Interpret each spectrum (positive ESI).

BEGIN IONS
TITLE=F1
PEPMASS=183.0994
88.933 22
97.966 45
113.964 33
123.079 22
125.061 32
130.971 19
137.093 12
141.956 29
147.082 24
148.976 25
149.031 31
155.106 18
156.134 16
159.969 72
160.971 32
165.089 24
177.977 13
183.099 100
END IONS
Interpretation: Best ion formula, uncertain: C6H11N6O+. A better scan would help confirm this. Much of the strong signal is not assigned to this ion. Observed at 69 s.

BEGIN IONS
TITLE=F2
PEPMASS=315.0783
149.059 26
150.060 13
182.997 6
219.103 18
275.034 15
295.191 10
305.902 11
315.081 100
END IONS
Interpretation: Composition C10H16N2NaO8+; not identified further. This ion alone may not settle the call. Observed at 48 s.

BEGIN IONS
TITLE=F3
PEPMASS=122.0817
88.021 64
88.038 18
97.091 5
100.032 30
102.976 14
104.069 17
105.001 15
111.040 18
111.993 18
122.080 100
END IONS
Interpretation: Best ion formula, uncertain: C4H12NO3+. A better scan would help confirm this. Much of the strong signal is not assigned to this ion. Observed at 87 s.

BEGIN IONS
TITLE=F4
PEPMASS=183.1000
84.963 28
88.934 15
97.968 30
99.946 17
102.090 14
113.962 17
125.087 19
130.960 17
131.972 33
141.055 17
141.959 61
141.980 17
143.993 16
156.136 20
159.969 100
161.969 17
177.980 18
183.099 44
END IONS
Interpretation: Best ion formula, uncertain: C10H15O3+. A better scan would help confirm this. Much of the strong signal is not assigned to this ion. Observed at 54 s.

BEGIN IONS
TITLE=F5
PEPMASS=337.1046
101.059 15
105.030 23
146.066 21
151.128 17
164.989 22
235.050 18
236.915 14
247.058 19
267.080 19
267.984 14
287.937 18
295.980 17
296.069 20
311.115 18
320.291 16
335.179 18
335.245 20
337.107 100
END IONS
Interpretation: Composition C18H18NaO5+; not identified further. This ion alone may not settle the call. Much of the strong signal is not assigned to this ion. Observed at 64 s.

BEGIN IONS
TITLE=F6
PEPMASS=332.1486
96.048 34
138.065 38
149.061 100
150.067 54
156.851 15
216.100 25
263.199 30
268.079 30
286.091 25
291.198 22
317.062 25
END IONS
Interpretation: Best ion formula, uncertain: C18H22NO5+. Much of the strong signal is not assigned to this ion. Observed at 94 s.

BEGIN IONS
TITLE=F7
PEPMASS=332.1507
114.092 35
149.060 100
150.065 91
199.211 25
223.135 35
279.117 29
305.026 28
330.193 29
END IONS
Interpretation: Best ion formula, uncertain: C18H22NO5+. A better scan would help confirm this. Much of the strong signal is not assigned to this ion. Observed at 93 s.

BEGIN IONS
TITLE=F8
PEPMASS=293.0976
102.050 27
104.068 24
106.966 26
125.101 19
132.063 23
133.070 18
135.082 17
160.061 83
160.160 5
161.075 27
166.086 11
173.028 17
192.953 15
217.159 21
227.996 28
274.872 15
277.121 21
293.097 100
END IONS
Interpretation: [M+H]+ of C10H16N2O8, probably EDTA, O=C(O)CN(CCN(CC(=O)O)CC(=O)O)CC(=O)O. Observed at 83 s.

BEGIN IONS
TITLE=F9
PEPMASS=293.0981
86.060 6 C4H8NO+
87.054 10
88.040 6 C3H6NO2+
101.058 6 C5H9O2+
102.061 10
104.070 8 C4H10NO2+
114.056 17 C5H8NO2+
132.065 49 C5H10NO3+
159.871 10
159.954 6
160.060 100 C6H10NO4+
161.061 16
171.905 7
229.020 8
247.096 8
275.224 7
278.128 6
293.098 72 C10H17N2O8+ (precursor)
END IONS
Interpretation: [M+H]+ of C10H16N2O8, probably EDTA, O=C(O)CN(CCN(CC(=O)O)CC(=O)O)CC(=O)O. Likely class: Carboxylic acids and derivatives. Observed at 51 s.
Ranked candidates for C10H16N2O8 [M+H]+: EDTA, O=C(O)CN(CCN(CC(=O)O)CC(=O)O)CC(=O)O, p=0.88; something else, p=0.12

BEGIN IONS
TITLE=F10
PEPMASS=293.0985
86.057 7
88.040 7 C3H6NO2+
102.055 9 C4H8NO2+
105.075 6
114.054 9 C5H8NO2+
115.059 7
132.031 8
132.066 32 C5H10NO3+
133.071 8
160.060 100 C6H10NO4+
160.093 7
161.062 7
163.061 6 C6H11O5+
175.029 8
203.107 6
247.095 11
259.113 8
293.099 74 C10H17N2O8+ (precursor)
END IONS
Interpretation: Tentatively EDTA, O=C(O)CN(CCN(CC(=O)O)CC(=O)O)CC(=O)O (C10H16N2O8, [M+H]+). Likely class: Carboxylic acids and derivatives. Observed at 49 s.
Ranked candidates for C10H16N2O8 [M+H]+: EDTA, O=C(O)CN(CCN(CC(=O)O)CC(=O)O)CC(=O)O, p=0.62; O=COCN(CCN(CC(=O)O)CC(=O)O)COC=O, p=0.06; something else, p=0.32

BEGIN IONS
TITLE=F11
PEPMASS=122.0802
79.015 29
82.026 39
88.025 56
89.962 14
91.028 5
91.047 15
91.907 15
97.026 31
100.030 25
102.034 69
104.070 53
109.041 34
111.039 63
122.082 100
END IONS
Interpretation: Best ion formula, uncertain: C4H12NO3+. A better scan would help confirm this. Much of the strong signal is not assigned to this ion. Observed at 86 s.

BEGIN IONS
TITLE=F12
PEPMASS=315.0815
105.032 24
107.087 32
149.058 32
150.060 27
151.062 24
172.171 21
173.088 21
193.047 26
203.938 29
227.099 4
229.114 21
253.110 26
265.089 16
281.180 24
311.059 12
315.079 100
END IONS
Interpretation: Best ion formula, uncertain: C10H16N2NaO8+. This ion alone may not settle the call. Observed at 52 s.

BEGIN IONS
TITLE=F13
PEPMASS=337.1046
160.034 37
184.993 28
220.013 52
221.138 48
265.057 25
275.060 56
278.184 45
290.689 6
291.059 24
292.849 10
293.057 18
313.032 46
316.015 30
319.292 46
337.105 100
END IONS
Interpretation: Best ion formula, uncertain: C18H18NaO5+. This ion alone may not settle the call. Much of the strong signal is not assigned to this ion. Observed at 55 s.

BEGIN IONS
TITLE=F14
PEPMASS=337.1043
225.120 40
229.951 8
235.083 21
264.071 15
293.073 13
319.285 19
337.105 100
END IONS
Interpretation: Composition C18H18NaO5+; not identified further. This ion alone may not settle the call. Observed at 59 s.

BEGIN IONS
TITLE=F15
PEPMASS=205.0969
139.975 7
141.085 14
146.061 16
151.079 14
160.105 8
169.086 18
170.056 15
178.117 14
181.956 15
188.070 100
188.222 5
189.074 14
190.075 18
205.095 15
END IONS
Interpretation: Ion C11H13N2O2+, likely [M+H]+ of C11H12N2O2; structure open. Observed at 50 s.

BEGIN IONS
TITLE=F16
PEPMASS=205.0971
125.098 19
125.962 9
130.067 14
130.122 22
131.958 6
143.071 15
146.059 44 C9H8NO+ (C2H5NO lost)
150.845 8
151.089 14
186.127 12
186.956 21
187.108 16
188.070 100 C11H10NO2+ (NH3 lost)
188.101 20
189.079 18 C11H11NO2+•
205.094 28
END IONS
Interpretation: Tentatively 2-(1H-indol-3-ylmethylamino)acetic acid, O=C(O)CNCc1c[nH]c2ccccc12 (C11H12N2O2, [M+H]+). Observed at 51 s.
Ranked candidates for C11H12N2O2 [M+H]+: 2-(1H-indol-3-ylmethylamino)acetic acid, O=C(O)CNCc1c[nH]c2ccccc12, p=0.57; Tryptophan, NC(Cc1c[nH]c2ccccc12)C(=O)O, p=0.12; something else, p=0.31

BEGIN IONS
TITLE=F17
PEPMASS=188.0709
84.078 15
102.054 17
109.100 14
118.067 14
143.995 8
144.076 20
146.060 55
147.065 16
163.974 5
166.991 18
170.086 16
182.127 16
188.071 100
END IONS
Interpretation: Composition C11H10NO2+; not identified further. Observed at 91 s.

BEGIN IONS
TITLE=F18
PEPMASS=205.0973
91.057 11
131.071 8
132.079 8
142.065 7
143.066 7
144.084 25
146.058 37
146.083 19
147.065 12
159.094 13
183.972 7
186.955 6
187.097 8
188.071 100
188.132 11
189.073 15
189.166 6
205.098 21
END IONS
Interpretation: Composition C11H13N2O2+; not identified further. A better scan would help confirm this. Observed at 86 s.

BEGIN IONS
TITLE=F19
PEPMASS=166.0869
103.053 7 C8H7+ (CH5NO2 lost)
120.081 100 C8H10N+ (CH2O2 lost)
121.084 11
149.060 7 C9H9O2+ (NH3 lost)
166.087 58 C9H12NO2+ (precursor)
END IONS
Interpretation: Composition C9H12NO2+; not identified further. A better scan would help confirm this. Observed at 46 s.

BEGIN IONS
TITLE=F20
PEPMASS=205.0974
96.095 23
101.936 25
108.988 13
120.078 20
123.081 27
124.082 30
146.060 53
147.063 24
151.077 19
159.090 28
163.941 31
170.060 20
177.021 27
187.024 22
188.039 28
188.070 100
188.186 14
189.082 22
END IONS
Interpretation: Ion C11H13N2O2+, likely [M+H]+ of C11H12N2O2; structure open. Observed at 48 s.

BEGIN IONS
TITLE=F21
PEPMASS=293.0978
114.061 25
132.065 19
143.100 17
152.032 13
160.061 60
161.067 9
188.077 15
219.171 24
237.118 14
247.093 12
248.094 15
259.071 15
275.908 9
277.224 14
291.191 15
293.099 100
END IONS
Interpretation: Tentatively EDTA, O=C(O)CN(CCN(CC(=O)O)CC(=O)O)CC(=O)O (C10H16N2O8, [M+H]+). Observed at 81 s.

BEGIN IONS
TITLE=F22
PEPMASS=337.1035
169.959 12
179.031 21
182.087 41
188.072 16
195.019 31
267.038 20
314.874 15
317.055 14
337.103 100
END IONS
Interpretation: Best ion formula, uncertain: C18H18NaO5+. This ion alone may not settle the call. Much of the strong signal is not assigned to this ion. Observed at 70 s.

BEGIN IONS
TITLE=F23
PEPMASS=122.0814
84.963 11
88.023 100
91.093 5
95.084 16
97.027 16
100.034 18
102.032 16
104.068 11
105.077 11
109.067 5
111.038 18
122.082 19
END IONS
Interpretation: Best ion formula, uncertain: C4H12NO3+. A better scan would help confirm this. Much of the strong signal is not assigned to this ion. Observed at 75 s.

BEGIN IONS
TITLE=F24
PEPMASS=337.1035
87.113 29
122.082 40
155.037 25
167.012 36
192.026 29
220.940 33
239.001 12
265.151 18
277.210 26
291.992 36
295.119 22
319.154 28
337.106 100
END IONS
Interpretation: Best ion formula, uncertain: C18H18NaO5+. This ion alone may not settle the call. Much of the strong signal is not assigned to this ion. Observed at 63 s.

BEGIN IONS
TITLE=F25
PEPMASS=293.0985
86.057 6
88.040 7 C3H6NO2+
101.047 6
102.056 5 C4H8NO2+
103.055 7 C8H7+
104.068 7
111.105 6
114.055 16 C5H8NO2+
119.906 5
132.066 38 C5H10NO3+
133.066 13
134.068 7
160.061 100 C6H10NO4+
160.085 7
161.063 10
161.999 7
247.096 6
293.100 47 C10H17N2O8+ (precursor)
END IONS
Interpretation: Tentatively EDTA, O=C(O)CN(CCN(CC(=O)O)CC(=O)O)CC(=O)O (C10H16N2O8, [M+H]+). Likely class: Carboxylic acids and derivatives. Observed at 48 s.
Ranked candidates for C10H16N2O8 [M+H]+: EDTA, O=C(O)CN(CCN(CC(=O)O)CC(=O)O)CC(=O)O, p=0.62; O=COCN(CCN(CC(=O)O)CC(=O)O)COC=O, p=0.04; something else, p=0.34

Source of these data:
Organism listed for the study: Homo sapiens
MS platform: maXis
Preparation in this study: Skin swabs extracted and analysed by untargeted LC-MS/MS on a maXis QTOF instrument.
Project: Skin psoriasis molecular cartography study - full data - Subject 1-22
